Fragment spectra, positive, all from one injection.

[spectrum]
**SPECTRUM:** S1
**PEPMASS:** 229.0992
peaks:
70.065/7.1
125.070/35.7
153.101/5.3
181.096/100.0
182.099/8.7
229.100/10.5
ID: Tentatively cyclo(methionylpropyl), CSCCC1NC(=O)C2CCCN2C1=O or a related isomer (C10H16N2O2S, [M+H]+). Estimated probability 0.60. Eluted at 1.6 min.
Peak assignments: 70.065 C4H8N+ (C6H9NO2S lost) | 125.070 C6H9N2O+ (C4H8OS lost) | 153.101 C8H13N2O+ (C2H4OS lost) | 181.096 C9H13N2O2+ (CH4S lost) | 229.100 precursor
Possible structures for C10H16N2O2S [M+H]+ (probability): cyclo(methionylpropyl), CSCCC1NC(=O)C2CCCN2C1=O 0.60 | none of these 0.40

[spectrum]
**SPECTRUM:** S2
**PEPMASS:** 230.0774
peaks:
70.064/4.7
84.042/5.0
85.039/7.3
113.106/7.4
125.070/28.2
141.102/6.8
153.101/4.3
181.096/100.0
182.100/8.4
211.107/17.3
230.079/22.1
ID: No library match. No confident formula. Low-mass fragments fit 113.106 C6H13N2+, 85.039 C3H5N2O+. Eluted at 1.1 min.

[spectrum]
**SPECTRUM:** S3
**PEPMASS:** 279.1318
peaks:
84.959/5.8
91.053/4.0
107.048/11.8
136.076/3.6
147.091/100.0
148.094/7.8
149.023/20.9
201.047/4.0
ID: Tentatively alpha-ribazole, Cc1cc2ncn(C3OC(CO)C(O)C3O)c2cc1C (C14H18N2O4, [M+H]+). This scan alone may not settle the call. Estimated probability 0.68. Eluted at 2.2 min.
Peak assignments: 91.053 C7H7+ (C7H12N2O4 lost) | 107.048 C7H7O+ (C7H12N2O3 lost) | 147.091 C9H11N2+ (C5H8O4 lost) | 149.023 C8H5O3+ (C6H14N2O lost)
Possible structures for C14H18N2O4 [M+H]+ (probability): alpha-ribazole, Cc1cc2ncn(C3OC(CO)C(O)C3O)c2cc1C 0.68 | none of these 0.32

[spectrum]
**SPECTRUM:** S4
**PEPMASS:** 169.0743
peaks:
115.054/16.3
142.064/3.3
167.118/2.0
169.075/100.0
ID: Tentatively Norharman, c1ccc2c(c1)[nH]c1cnccc12 (C11H8N2, [M+H]+). Likely class: Indoles and derivatives. Estimated probability 0.55. Eluted at 3.4 min.
Peak assignments: 115.054 C9H7+ (C2H2N2 lost) | 142.064 C10H8N+ (HCN lost) | 169.075 precursor
Possible structures for C11H8N2 [M+H]+ (probability): Norharman, c1ccc2c(c1)[nH]c1cnccc12 0.55 | 5-Carboline, c1ccc2c(c1)[nH]c1ccncc12 0.04 | none of these 0.41

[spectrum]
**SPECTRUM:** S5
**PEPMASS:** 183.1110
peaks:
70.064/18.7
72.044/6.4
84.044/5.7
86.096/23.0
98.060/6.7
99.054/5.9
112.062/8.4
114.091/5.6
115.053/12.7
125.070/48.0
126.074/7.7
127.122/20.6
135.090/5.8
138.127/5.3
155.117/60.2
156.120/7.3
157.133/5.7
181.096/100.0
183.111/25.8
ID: C9H15N2O2+; most likely C9H14N2O2 as [M+H]+. No structure assigned. Estimated probability 0.90. Eluted at 3.0 min.
Peak assignments: 70.064 C4H8N+ (C5H7NO2 lost) | 72.044 C3H6NO+ (C6H9NO lost) | 84.044 C4H6NO+ (C5H9NO lost) | 86.096 C5H12N+ (C4H3NO2 lost) | 98.060 C5H8NO+ (C4H7NO lost) | 99.054 C4H7N2O+ (C5H8O lost) | 114.091 C6H12NO+ (C3H3NO lost) | 125.070 C6H9N2O+ (C3H6O lost) | 127.122 C7H15N2+ (C2O2 lost) | 135.090 C8H11N2+ (CH4O2 lost) | 155.117 C8H15N2O+ (CO lost) | 183.111 precursor

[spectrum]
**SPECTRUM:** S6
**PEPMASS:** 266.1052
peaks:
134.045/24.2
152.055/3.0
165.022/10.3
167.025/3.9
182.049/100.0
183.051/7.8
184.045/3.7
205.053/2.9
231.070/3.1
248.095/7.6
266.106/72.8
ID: [M+H]+ of C11H15N5OS, probably CSc1nc(NCC=C(C)CO)c2[nH]cnc2n1. Likely class: Imidazopyrimidines. Estimated probability 0.73. Eluted at 4.8 min.
Peak assignments: 134.045 C5H4N5+ (C6H12OS lost) | 165.022 C6H5N4S+ from *c1nc(SC)nc2nc[nH]c12 | 182.049 C6H8N5S+ from *Nc1nc(SC)nc2nc[nH]c12 | 248.095 C11H14N5S+ (H2O lost) | 266.106 precursor
Possible structures for C11H15N5OS [M+H]+ (probability): CSc1nc(NCC=C(C)CO)c2[nH]cnc2n1 0.73 | none of these 0.27

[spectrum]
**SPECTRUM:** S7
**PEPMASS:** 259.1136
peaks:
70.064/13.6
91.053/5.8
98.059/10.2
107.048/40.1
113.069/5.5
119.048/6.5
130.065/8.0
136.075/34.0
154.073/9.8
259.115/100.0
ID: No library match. No confident formula. Low-mass fragments fit 70.064 C4H8N+. Eluted at 2.4 min.

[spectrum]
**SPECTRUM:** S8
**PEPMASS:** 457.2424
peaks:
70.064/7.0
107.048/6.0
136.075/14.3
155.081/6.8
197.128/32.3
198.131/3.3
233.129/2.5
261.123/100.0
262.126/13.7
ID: Tentatively Mabetailiamide, CC(C)C1NC(=O)C2CCCN2C(=O)C(Cc2ccc(O)cc2)NC(=O)C2CCCN2C1=O or a related isomer (C24H32N4O5, [M+H]+). Likely class: Carboxylic acids and derivatives. Estimated probability 0.60. Eluted at 1.9 min.
Peak assignments: 70.064 C4H8N+ | 107.048 C7H7O+ | 136.075 C8H10NO+ | 155.081 C7H11N2O2+ | 197.128 C10H17N2O2+ | 261.123 C14H17N2O3+ (C10H16N2O2 lost)
Possible structures for C24H32N4O5 [M+H]+ (probability): Mabetailiamide, CC(C)C1NC(=O)C2CCCN2C(=O)C(Cc2ccc(O)cc2)NC(=O)C2CCCN2C1=O 0.60 | none of these 0.40

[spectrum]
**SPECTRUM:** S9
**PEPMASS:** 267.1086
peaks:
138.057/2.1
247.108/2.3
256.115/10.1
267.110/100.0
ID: Tentative composition C14H16N2NaO2+. This ion alone may not settle the call. Eluted at 4.0 min.

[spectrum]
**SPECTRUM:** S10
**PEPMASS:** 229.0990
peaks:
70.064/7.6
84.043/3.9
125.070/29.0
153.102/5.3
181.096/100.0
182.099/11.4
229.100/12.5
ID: Tentatively cyclo(methionylpropyl), CSCCC1NC(=O)C2CCCN2C1=O or a related isomer (C10H16N2O2S, [M+H]+). Estimated probability 0.60. Eluted at 2.3 min.
Peak assignments: 70.064 C4H8N+ (C6H9NO2S lost) | 125.070 C6H9N2O+ (C4H8OS lost) | 153.102 C8H13N2O+ (C2H4OS lost) | 181.096 C9H13N2O2+ (CH4S lost) | 229.100 precursor
Possible structures for C10H16N2O2S [M+H]+ (probability): cyclo(methionylpropyl), CSCCC1NC(=O)C2CCCN2C1=O 0.60 | none of these 0.40

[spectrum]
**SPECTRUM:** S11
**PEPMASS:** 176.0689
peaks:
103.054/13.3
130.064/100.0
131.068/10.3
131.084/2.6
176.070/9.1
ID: [M+H]+ of C10H9NO2, probably Indole-3-acetic acid, O=C(O)Cc1c[nH]c2ccccc12. Likely class: Indoles and derivatives. Estimated probability 0.75. Eluted at 5.1 min.
Peak assignments: 103.054 C8H7+ (C2H3NO2 lost) | 130.064 C9H8N+ indolylmethyl (quinolinium) | 176.070 precursor
Possible structures for C10H9NO2 [M+H]+ (probability): Indole-3-acetic acid, O=C(O)Cc1c[nH]c2ccccc12 0.75 | none of these 0.25

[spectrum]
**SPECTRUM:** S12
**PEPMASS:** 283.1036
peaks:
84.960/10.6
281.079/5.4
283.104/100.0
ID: Composition C14H16N2NaO3+; not identified further. This ion alone may not settle the call. Eluted at 1.8 min.

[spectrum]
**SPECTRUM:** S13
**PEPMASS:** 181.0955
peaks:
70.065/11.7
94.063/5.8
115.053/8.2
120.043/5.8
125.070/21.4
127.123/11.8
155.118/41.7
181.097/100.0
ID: Composition C9H13N2O2+; not identified further. Eluted at 2.9 min.

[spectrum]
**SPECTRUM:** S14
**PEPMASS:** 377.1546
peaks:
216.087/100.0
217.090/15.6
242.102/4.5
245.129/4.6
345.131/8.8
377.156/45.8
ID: C16H21N6O5+; most likely C16H20N6O5 as [M+H]+. No structure assigned. Estimated probability 0.75. Eluted at 4.4 min.
Peak assignments: 245.129 C14H17N2O2+ (C2H4N4O3 lost) | 345.131 C15H17N6O4+ (CH4O lost) | 377.156 precursor
Possible structures for C16H20N6O5 [M+H]+ (probability): COC(=O)NC(CCc1c(C)nc2n(C)c3nc[nH]c3c(=O)n12)C(=O)OC 0.48 | none of these 0.52

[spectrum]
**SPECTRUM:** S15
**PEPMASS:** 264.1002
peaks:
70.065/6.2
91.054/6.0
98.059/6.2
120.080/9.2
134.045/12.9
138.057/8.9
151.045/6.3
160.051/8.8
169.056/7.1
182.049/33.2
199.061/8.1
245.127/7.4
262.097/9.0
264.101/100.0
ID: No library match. Candidate ion formulas, none certain: C9H18N3O4S+, score 0.12. Low-mass fragments fit 91.054 C7H7+, 70.065 C4H8N+. Eluted at 4.7 min.

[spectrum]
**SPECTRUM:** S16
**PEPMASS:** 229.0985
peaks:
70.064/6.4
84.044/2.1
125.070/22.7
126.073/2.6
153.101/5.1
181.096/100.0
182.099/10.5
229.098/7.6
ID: Tentatively cyclo(methionylpropyl), CSCCC1NC(=O)C2CCCN2C1=O or a related isomer (C10H16N2O2S, [M+H]+). Estimated probability 0.60. Eluted at 2.8 min.
Peak assignments: 70.064 C4H8N+ (C6H9NO2S lost) | 125.070 C6H9N2O+ (C4H8OS lost) | 153.101 C8H13N2O+ (C2H4OS lost) | 181.096 C9H13N2O2+ (CH4S lost) | 229.098 precursor
Possible structures for C10H16N2O2S [M+H]+ (probability): cyclo(methionylpropyl), CSCCC1NC(=O)C2CCCN2C1=O 0.60 | none of these 0.40

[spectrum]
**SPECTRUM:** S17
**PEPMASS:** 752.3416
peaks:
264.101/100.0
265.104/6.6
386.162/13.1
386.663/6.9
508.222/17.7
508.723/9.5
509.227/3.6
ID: Tentative composition C35H51N7NaO8S+. This ion alone may not settle the call. Estimated probability 0.57. Eluted at 4.7 min.

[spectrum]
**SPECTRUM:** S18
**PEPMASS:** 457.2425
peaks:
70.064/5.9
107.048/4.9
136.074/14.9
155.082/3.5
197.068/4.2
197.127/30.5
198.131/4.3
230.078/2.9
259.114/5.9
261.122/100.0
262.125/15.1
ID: Tentatively Mabetailiamide, CC(C)C1NC(=O)C2CCCN2C(=O)C(Cc2ccc(O)cc2)NC(=O)C2CCCN2C1=O or a related isomer (C24H32N4O5, [M+H]+). Likely class: Carboxylic acids and derivatives. Estimated probability 0.60. Eluted at 1.1 min.
Peak assignments: 70.064 C4H8N+ | 107.048 C7H7O+ | 136.074 C8H10NO+ | 197.068 C12H9N2O+ | 197.127 C10H17N2O2+ | 261.122 C14H17N2O3+ (C10H16N2O2 lost)
Possible structures for C24H32N4O5 [M+H]+ (probability): Mabetailiamide, CC(C)C1NC(=O)C2CCCN2C(=O)C(Cc2ccc(O)cc2)NC(=O)C2CCCN2C1=O 0.60 | none of these 0.40

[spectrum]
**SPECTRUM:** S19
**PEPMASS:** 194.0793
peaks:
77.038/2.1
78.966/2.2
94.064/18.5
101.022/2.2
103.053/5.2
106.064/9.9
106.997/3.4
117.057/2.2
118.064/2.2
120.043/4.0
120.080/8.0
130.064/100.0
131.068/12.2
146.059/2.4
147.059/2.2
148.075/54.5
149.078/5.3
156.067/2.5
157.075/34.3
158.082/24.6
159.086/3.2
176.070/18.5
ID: Tentatively 4-(2-aminophenyl)-4-oxobutanoic acid, Nc1ccccc1C(=O)CCC(=O)O (C10H11NO3, [M+H]+). Estimated probability 0.52. Eluted at 4.8 min.
Peak assignments: 94.064 C6H8N+ (C4H4O3 lost) | 103.053 C8H7+ (C2H5NO3 lost) | 106.064 C7H8N+ (C3H4O3 lost) | 120.043 C7H6NO+ (C3H6O2 lost) | 120.080 C8H10N+ (C2H2O3 lost) | 130.064 C9H8N+ (CH2O2 + H2O lost) | 148.075 C9H10NO+ (CH2O2 lost) | 176.070 C10H10NO2+ (H2O lost)
Possible structures for C10H11NO3 [M+H]+ (probability): 4-(2-aminophenyl)-4-oxobutanoic acid, Nc1ccccc1C(=O)CCC(=O)O 0.52 | none of these 0.48

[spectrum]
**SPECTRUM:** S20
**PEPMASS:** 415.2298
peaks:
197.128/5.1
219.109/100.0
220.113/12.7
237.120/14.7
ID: Tentative composition C20H32N4NaO4+. Estimated probability 0.64. Eluted at 1.8 min.

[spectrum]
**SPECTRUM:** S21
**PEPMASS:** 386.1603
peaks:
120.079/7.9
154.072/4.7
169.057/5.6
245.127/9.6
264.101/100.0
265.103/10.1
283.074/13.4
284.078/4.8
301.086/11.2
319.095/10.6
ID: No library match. Candidate ion formulas, none certain: C18H28NO6S+, score 0.33; C21H24NO6+, score 0.11. Eluted at 4.6 min.

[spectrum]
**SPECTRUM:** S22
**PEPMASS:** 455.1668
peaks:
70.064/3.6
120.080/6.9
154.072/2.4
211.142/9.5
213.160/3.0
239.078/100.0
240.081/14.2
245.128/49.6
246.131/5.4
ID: Tentative composition C24H24N4NaO4+. Estimated probability 0.58. Eluted at 4.6 min.
Peak assignments: 120.080 C8H10N+

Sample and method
Species: Burkholderia
Mass spectrometer: impact
Preparation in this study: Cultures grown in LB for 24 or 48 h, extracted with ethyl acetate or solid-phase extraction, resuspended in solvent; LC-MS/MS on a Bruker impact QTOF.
Medium: LB
Time: 48 h
Extract: ethyl acetate
Title: Burkholderia trimethoprim LB
MassIVE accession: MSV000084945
